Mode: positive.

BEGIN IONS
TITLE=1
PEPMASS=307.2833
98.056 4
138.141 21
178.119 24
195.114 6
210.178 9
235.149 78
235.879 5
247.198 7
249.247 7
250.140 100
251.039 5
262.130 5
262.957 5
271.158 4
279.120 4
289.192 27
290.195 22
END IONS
Ion formula C18H35N4+; adduct and structure open. A better scan would help confirm this. Much of the strong signal is not assigned to this ion. Retention time: 5.7 min.

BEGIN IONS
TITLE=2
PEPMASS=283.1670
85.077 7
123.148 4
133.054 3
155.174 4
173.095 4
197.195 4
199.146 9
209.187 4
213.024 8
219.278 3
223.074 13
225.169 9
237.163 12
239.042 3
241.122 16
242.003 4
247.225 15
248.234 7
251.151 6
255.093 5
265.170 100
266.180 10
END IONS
Ion formula probably C19H23O2+. Much of the strong signal is not assigned to this ion. Retention time: 5.8 min.

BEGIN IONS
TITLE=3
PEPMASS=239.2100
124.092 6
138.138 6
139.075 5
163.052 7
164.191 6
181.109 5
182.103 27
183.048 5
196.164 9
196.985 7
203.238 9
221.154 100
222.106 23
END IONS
Ion formula C14H27N2O+; adduct and structure open. A better scan would help confirm this. Much of the strong signal is not assigned to this ion. Retention time: 6.2 min.

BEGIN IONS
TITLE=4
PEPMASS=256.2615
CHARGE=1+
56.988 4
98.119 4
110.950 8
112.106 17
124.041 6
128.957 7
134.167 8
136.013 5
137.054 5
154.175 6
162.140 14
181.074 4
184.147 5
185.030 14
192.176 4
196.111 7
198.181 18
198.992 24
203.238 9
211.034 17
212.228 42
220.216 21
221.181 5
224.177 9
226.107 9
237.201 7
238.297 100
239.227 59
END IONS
Ion formula probably C16H34NO+. Much of the strong signal is not assigned to this ion. Retention time: 6.5 min.

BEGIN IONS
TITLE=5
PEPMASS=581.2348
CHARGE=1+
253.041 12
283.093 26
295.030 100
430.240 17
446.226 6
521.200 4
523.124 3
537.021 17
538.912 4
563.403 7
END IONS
Ion formula probably C33H33N4O6+. A better scan would help confirm this. Much of the strong signal is not assigned to this ion. Retention time: 6.8 min.

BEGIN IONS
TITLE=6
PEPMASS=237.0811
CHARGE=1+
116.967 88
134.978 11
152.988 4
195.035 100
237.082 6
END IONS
Probably not a sample metabolite as such: calcium adduct ion, CaC8H21O3S+. Retention time: 6.9 min.

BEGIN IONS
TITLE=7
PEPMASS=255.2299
95.085 15 C7H11+
97.101 9 C7H13+
99.080 7 C6H11O+
109.101 18 C8H13+
111.116 6 C8H15+
121.100 10 C9H13+
123.116 16 C9H15+
127.111 6 C8H15O+
135.116 17 C10H15+
137.131 7 C10H17+
141.127 5 C9H17O+
149.132 7
161.131 5
163.147 6
170.923 7
177.164 6
181.087 5
191.179 9 C14H23+
195.147 7
201.162 5
209.186 7
213.158 7
219.173 8
219.209 10 C16H27+
228.883 7
237.183 46
237.219 10 C16H29O+
255.229 100 C16H31O2+ (precursor)
END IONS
Ion formula C16H31O2+; adduct and structure open. Retention time: 7.0 min.

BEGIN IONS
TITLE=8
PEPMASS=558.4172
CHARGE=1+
115.075 16 C6H11O2+
115.157 5
117.090 100 C6H13O2+
121.064 8 C8H9O+
128.954 8
132.833 7
133.086 6
149.113 7
175.132 48 C9H19O3+
184.037 6
184.073 19 C9H12O4+•
233.173 17 C12H25O4+
258.018 6
261.139 6
354.686 8
376.375 6
419.303 9
457.094 7
464.333 6
END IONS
Ion formula probably C27H60NO10+. This spectrum alone may not be enough to confirm it. Retention time: 7.4 min.
Structure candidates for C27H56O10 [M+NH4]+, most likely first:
  0.35 PPG (9), CC(O)COC(C)COC(C)COC(C)COC(C)COC(C)COC(C)COC(C)COC(C)CO
  0.65 not listed

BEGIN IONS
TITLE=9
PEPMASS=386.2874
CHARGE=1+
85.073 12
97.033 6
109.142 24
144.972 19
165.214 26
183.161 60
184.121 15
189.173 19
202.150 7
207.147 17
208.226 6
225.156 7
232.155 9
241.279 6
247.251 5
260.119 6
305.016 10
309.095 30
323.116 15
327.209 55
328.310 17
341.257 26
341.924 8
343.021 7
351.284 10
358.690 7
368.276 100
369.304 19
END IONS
Ion formula probably C21H40NO5+. Retention time: 7.8 min.

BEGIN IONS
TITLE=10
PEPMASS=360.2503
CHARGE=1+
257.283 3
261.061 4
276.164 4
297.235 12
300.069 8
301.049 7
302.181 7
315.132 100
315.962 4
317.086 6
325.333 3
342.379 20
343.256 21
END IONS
Ion formula probably C22H34NO3+. Much of the strong signal is not assigned to this ion. Retention time: 8.0 min.

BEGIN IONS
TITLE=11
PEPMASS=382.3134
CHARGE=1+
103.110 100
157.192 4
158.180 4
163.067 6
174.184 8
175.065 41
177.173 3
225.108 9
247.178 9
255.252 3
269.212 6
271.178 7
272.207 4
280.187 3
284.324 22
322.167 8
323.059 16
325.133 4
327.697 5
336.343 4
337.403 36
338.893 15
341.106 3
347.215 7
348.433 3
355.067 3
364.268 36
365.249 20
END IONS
By mass alone: 174.184 C10H24NO+, 103.110 C6H15O+. Retention time: 8.2 min.

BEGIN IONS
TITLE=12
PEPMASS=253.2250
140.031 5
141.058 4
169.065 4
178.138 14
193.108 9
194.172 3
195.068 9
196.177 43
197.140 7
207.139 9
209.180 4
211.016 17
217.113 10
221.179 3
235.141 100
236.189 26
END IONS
Ion formula C15H29N2O+; adduct and structure open. A better scan would help confirm this. Much of the strong signal is not assigned to this ion. Retention time: 8.6 min.

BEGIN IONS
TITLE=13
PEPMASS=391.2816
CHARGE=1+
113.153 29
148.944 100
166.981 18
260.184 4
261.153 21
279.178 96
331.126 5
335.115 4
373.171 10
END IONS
Ion formula probably C24H39O4+. A better scan would help confirm this. Much of the strong signal is not assigned to this ion. Retention time: 8.9 min.

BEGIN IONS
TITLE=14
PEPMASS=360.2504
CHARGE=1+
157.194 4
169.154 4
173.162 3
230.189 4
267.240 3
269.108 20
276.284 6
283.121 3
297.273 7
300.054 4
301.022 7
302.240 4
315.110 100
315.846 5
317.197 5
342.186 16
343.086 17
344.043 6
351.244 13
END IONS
Ion formula probably C22H34NO3+. Much of the strong signal is not assigned to this ion. Retention time: 9.0 min.

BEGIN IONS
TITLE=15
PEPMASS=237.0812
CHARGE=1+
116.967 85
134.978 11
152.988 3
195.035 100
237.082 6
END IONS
Probably not a sample metabolite as such: calcium adduct ion, CaC8H21O3S+. Retention time: 9.1 min.

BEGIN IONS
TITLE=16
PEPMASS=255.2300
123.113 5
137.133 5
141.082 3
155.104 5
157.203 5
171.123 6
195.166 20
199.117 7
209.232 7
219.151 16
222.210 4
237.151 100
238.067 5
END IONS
Ion formula C16H31O2+; adduct and structure open. A better scan would help confirm this. Much of the strong signal is not assigned to this ion. Retention time: 9.5 min.

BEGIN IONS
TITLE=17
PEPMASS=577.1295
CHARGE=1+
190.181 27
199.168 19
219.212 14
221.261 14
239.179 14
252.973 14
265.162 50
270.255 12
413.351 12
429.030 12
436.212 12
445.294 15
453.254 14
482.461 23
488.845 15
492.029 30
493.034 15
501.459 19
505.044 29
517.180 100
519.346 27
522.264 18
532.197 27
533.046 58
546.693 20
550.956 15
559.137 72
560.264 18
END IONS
Ion formula probably C30H25O12+. Much of the strong signal is not assigned to this ion. Retention time: 9.5 min.

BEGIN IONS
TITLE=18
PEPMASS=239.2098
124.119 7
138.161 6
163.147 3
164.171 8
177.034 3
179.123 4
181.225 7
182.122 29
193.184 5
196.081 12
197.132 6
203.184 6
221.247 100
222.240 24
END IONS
Ion formula C14H27N2O+; adduct and structure open. A better scan would help confirm this. Much of the strong signal is not assigned to this ion. Retention time: 9.6 min.

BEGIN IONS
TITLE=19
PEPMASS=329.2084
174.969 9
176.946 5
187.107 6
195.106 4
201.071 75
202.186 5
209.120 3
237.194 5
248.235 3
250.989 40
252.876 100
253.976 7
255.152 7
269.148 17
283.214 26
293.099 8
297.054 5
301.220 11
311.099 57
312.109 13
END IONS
Ion formula C21H29O3+; adduct and structure open. A better scan would help confirm this. Much of the strong signal is not assigned to this ion. Retention time: 9.7 min.

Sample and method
Source: Mus musculus
Strain: C57BL/6J
Method: LC-MS/MS lipidomics, HSS T3 column, Velos Orbitrap, positive mode
Material: lung
Dataset: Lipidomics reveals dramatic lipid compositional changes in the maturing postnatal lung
